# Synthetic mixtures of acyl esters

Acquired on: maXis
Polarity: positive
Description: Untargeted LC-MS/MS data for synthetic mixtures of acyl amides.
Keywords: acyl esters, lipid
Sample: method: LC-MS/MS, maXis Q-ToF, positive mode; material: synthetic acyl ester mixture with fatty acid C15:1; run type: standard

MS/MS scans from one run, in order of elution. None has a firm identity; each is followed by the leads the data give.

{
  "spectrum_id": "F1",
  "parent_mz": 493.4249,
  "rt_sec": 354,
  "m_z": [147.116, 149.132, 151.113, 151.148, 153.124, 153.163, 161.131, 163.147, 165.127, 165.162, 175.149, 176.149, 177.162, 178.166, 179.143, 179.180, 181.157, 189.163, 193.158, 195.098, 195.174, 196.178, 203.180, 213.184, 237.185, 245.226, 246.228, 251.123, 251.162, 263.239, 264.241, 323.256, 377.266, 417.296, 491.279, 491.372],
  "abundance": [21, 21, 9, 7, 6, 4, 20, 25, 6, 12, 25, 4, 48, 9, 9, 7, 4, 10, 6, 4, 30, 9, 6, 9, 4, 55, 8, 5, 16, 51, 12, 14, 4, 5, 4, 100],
  "label": ["C11H15+", "C11H17+", "", "C11H19+", "", "C11H21+", "C12H17+", "C12H19+", "C11H17O+", "", "", "", "C13H21+", "", "C12H19O+", "", "C12H21O+", "C14H21+", "C13H21O+", "", "C13H23O+", "", "", "C13H25O2+", "", "C18H29+", "", "", "", "", "", "C20H35O3+", "", "", "", ""]
}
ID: The ion is C31H57O4+. Class: Fatty Acyls. Estimated probability 0.98.

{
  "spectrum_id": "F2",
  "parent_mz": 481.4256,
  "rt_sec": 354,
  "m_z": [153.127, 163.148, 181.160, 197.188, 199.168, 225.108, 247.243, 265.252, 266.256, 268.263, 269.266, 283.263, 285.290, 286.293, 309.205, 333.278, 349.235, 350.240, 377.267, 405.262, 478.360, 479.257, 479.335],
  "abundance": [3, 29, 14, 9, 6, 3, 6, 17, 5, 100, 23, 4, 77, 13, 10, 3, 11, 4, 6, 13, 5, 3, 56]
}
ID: The ion is C30H57O4+. A better scan would help confirm this.

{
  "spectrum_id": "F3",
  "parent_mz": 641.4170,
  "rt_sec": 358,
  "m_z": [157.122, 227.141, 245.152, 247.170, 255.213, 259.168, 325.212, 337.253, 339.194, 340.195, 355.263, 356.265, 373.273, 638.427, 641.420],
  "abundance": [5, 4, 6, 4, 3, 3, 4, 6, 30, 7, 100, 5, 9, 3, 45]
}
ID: Tentative composition C40H58NaO5+. This ion alone may not settle the call.

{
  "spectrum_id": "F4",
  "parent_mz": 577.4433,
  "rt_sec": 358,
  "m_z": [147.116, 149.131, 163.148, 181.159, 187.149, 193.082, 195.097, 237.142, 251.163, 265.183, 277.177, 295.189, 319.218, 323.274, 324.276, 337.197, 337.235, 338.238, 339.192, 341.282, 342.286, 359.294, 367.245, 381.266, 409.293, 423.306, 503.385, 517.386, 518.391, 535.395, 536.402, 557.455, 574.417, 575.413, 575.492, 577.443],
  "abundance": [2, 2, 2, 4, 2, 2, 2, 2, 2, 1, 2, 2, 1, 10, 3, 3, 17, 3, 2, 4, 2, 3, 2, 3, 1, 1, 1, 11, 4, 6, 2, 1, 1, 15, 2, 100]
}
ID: Precursor loses C3H6 to 535.395. By mass alone: 163.148 C12H19+, 147.116 C11H15+.

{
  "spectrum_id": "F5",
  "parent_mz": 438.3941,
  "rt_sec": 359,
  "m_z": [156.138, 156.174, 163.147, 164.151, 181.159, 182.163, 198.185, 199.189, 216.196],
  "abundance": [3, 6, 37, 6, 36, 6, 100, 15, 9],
  "label": ["", "C10H22N+", "C12H19+", "", "C12H21O+", "", "C12H24NO+", "", "C12H26NO2+"]
}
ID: Tentative composition C27H52NO3+. Estimated probability 0.73.

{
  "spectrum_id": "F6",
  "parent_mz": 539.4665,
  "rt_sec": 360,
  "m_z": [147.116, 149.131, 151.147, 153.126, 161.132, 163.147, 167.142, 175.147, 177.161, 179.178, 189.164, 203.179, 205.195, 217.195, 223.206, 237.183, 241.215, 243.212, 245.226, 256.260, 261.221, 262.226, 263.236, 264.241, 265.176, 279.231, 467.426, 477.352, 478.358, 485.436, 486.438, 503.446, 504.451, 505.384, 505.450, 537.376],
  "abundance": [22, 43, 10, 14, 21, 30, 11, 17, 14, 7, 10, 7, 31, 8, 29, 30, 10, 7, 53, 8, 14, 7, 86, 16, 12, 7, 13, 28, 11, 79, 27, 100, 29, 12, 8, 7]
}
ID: Tentative composition C33H63O5+. A better scan would help confirm this.

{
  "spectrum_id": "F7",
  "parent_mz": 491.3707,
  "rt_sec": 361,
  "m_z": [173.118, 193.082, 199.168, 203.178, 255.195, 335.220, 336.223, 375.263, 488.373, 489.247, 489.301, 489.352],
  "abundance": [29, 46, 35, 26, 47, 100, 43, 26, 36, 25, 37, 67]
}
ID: Tentative composition C28H52NaO5+. This ion alone may not settle the call.

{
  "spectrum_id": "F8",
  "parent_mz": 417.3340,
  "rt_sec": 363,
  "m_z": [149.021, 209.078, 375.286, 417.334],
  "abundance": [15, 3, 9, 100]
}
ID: Tentative composition C25H46NaO3+. This ion alone may not settle the call.

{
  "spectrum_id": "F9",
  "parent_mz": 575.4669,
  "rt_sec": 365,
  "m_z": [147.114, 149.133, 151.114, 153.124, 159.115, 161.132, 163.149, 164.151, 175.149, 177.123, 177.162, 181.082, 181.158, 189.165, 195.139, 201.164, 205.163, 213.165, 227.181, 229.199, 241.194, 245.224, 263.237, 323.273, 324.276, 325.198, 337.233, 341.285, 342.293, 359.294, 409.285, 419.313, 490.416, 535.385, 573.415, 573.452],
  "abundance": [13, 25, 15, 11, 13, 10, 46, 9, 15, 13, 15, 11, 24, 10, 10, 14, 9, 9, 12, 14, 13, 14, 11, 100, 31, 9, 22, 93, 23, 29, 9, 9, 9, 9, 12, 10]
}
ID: Tentative composition C36H63O5+.

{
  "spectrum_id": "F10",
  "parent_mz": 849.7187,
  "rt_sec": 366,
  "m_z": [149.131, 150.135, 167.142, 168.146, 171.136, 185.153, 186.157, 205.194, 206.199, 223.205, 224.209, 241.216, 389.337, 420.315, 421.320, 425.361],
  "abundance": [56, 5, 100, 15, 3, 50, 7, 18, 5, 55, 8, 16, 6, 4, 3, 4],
  "label": ["C11H17+", "", "C11H19O+", "", "", "C11H21O2+", "", "C15H25+", "", "C15H27O+", "", "C15H29O2+", "", "", "", ""]
}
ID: Tentative composition C52H97O8+. Estimated probability 0.54.

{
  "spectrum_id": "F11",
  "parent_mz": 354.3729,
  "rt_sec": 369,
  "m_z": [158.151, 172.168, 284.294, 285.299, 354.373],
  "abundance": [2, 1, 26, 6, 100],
  "label": ["", "", "C18H38NO+", "", "C23H48NO+ precursor"]
}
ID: Likely formula C23H47NO ([M+H]+, ion C23H48NO+). A better scan would help confirm this. Estimated probability 0.88.
Candidates for C23H47NO [M+H]+, with the chance of each: N,N-dimethylhenicosanamide, CCCCCCCCCCCCCCCCCCCCC(=O)N(C)C 0.10; N-propan-2-ylicosanamide, CCCCCCCCCCCCCCCCCCCC(=O)NC(C)C 0.03; other 0.87

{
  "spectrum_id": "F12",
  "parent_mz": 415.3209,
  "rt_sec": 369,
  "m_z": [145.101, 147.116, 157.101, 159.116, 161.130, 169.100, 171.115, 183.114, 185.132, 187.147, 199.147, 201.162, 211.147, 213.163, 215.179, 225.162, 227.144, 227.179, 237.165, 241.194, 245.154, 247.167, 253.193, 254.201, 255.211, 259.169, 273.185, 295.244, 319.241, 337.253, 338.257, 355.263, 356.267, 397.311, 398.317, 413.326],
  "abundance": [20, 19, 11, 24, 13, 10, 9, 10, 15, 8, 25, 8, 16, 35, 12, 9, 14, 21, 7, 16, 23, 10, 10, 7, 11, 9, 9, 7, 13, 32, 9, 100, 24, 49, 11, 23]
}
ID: The ion is C27H43O3+.

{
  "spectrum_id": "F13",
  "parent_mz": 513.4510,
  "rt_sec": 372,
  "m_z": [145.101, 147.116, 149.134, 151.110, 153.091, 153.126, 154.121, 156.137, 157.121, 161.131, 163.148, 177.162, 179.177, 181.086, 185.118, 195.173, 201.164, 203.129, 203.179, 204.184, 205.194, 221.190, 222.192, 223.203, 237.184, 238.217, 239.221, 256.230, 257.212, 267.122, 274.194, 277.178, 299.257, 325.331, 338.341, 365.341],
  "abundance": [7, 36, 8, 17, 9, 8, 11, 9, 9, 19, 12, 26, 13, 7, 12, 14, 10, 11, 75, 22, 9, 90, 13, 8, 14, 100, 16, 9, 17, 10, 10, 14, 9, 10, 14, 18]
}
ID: Tentative composition C31H61O5+.

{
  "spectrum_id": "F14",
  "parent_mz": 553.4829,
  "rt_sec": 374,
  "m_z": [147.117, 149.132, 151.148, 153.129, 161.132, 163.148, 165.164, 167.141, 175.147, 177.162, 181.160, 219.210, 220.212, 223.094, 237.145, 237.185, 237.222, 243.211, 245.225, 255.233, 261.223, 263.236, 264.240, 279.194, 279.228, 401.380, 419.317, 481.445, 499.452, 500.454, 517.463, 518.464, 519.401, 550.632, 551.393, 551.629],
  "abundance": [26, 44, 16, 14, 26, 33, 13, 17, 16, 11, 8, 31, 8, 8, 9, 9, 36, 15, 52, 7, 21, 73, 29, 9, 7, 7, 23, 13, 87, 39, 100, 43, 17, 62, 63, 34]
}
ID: By mass alone: 163.148 C12H19+, 161.132 C12H17+, 151.148 C11H19+, 149.132 C11H17+.

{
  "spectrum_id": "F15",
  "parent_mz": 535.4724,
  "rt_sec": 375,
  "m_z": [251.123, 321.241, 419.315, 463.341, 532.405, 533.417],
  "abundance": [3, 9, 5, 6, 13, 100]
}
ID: Tentative composition C34H63O4+. This ion alone may not settle the call. Some main peaks are unassigned, so the spectrum may be mixed.

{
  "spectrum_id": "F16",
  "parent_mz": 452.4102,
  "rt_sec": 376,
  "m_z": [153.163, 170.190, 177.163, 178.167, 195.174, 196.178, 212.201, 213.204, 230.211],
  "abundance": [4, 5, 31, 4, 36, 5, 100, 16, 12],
  "label": ["", "C11H24N+", "C13H21+", "", "C13H23O+", "", "C13H26NO+", "", "C13H28NO2+"]
}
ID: Tentatively the lipid FA 23:1 amide of valine (C28H53NO3, [M+H]+). Estimated probability 0.59.
